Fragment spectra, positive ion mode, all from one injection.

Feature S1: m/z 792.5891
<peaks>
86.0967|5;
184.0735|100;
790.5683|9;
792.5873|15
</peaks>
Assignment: Main product ions: 184.0735 C5H15NO4P+, 86.0967 C5H12N+. Ion C46H83NO7P+, likely [M+H]+ of C46H82NO7P; structure open. Likely class: Glycerophospholipids. Estimated probability 0.90. It comes off at 14.0 min.

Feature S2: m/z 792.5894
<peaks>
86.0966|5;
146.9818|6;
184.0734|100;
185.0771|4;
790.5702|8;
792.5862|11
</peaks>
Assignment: Main product ions: 184.0734 C5H15NO4P+, 86.0966 C5H12N+. Ion C46H83NO7P+, likely [M+H]+ of C46H82NO7P; structure open. Estimated probability 0.91. It comes off at 15.8 min.

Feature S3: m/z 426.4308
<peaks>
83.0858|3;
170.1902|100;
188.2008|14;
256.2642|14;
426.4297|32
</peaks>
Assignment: Fragments: 256.2642 C16H34NO+, 188.2008 C11H26NO+, 170.1902 C11H24N+. Ion C27H56NO2+, likely [M+H]+ of C27H55NO2; structure open. Estimated probability 0.72. It comes off at 19.6 min.

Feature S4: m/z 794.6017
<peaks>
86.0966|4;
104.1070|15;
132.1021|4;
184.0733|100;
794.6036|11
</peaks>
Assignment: Main product ions: 184.0733 C5H15NO4P+, 104.1070 C5H14NO+, 86.0966 C5H12N+. Ion C46H85NO7P+, likely [M+H]+ of C46H84NO7P; structure open. Likely class: Glycerophospholipids. Estimated probability 0.82. It comes off at 21.0 min.

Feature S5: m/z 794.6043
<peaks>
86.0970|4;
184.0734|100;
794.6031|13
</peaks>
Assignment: Ion C46H85NO7P+, likely [M+H]+ of C46H84NO7P; structure open. Estimated probability 0.79. It comes off at 24.0 min.

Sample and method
Species: Orbicella faveolata
Instrument: impact II
Preparation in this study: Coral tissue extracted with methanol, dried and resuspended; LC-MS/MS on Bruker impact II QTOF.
This injection: treatment: amoxicillin and epoxy; time: Summer; setting: ECA; material: coral tissue extract
Study: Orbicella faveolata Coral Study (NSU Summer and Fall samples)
